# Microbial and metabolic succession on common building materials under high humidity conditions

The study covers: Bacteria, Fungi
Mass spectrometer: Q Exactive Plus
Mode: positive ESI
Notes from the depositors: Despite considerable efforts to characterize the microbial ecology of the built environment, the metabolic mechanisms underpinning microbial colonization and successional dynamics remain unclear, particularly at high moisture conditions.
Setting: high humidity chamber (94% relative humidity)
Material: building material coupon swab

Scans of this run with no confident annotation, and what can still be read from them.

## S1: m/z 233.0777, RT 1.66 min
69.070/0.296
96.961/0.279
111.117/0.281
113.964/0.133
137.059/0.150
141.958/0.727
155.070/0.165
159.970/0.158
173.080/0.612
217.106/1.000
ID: The ion is C11H14NaO4+. Another ion of the same compound would help confirm this. Some main peaks are unassigned, so the spectrum may be mixed.

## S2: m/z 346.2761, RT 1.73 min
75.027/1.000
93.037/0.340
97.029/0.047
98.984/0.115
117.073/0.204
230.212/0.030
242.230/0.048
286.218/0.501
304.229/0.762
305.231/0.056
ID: Ranked ion formulas (unconfirmed): C19H40NO2S+ 0.25. Precursor loses C3H6 to 304.229.

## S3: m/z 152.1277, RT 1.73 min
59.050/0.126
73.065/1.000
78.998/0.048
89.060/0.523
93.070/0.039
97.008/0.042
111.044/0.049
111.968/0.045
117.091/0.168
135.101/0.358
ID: [M+NH4]+ of C6H14O3; a weak lead is 2-(2-Ethoxyethoxy)ethanol, CCOCCOCCO or something close to it. Class: Organooxygen compounds. (p = 0.51).
Possible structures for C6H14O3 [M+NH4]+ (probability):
- 0.39 2-(2-Ethoxyethoxy)ethanol, CCOCCOCCO
- 0.61 other

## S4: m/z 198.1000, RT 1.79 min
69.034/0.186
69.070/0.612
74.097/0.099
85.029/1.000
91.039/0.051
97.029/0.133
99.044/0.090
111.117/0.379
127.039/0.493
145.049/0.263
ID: By mass alone: 74.097 C4H12N+, 69.070 C5H9+.

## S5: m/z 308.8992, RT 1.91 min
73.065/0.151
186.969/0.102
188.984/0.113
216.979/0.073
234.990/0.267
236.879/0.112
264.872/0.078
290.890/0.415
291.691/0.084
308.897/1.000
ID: Reads as inorganic or metal-containing ion. (p = 0.65)

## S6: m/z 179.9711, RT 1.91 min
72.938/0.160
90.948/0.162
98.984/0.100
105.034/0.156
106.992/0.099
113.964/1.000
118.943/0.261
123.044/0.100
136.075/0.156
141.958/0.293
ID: Reads as inorganic or metal-containing ion. (p = 0.80)

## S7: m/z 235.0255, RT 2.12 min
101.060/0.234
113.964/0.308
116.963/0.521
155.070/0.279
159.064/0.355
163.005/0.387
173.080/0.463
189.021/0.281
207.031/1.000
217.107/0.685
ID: Likely iron adduct ion: FeC7H15O5+. (p = 0.90)

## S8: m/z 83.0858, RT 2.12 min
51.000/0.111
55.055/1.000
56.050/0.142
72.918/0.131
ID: The ion is C6H11+. This scan alone may not settle the call. (p = 0.98).
Possible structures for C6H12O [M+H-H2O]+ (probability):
- 0.33 3-Hexen-1-ol, CCC=CCCO
- 0.07 1-hexen-3-ol, C=CC(O)CCC
- 0.06 Cyclohexanol, OC1CCCCC1
- 0.54 other

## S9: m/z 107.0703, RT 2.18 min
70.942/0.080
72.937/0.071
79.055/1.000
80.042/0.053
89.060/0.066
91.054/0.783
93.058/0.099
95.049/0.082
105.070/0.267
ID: The ion is C4H11O3+. This scan alone may not settle the call. Some main peaks are unassigned, so the spectrum may be mixed.

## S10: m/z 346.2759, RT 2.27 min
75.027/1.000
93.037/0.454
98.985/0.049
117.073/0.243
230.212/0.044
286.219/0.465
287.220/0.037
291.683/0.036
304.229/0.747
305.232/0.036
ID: Ranked ion formulas (unconfirmed): C19H40NO2S+ 0.20. Precursor loses C3H6 to 304.229.

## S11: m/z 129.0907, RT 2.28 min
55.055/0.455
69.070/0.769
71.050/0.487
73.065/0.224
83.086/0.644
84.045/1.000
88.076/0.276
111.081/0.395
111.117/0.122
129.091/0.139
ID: Peaks explained: 111.081 C7H11O+, 83.086 C6H11+, 73.065 C4H9O+, 71.050 C4H7O+, 69.070 C5H9+, 55.055 C4H7+. Ion C7H13O2+, likely [M+H]+ of C7H12O2; structure open. (p = 0.91)

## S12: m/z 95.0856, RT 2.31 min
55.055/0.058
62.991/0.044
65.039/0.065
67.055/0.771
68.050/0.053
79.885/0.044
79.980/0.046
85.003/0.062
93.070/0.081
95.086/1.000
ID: Ion C7H11+, likely [M+H-H2O]+ of C7H12O; structure open. This scan alone may not settle the call. (p = 0.82).
Possible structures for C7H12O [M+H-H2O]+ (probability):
- 0.19 2E,4Z-Heptadien-1-ol, CCC=CC=CCO
- 0.81 other

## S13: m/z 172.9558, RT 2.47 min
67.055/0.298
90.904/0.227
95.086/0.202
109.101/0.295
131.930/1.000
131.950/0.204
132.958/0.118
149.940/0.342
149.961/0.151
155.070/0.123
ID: No confident match or formula.

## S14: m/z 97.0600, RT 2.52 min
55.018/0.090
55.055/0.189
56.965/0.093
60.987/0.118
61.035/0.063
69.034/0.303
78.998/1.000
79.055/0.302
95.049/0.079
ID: No annotation.

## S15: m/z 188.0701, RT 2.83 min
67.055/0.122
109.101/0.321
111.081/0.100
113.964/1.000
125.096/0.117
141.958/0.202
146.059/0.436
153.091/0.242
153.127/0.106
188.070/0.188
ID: The ion is C11H10NO2+. This scan alone may not settle the call. Some main peaks are unassigned, so the spectrum may be mixed.
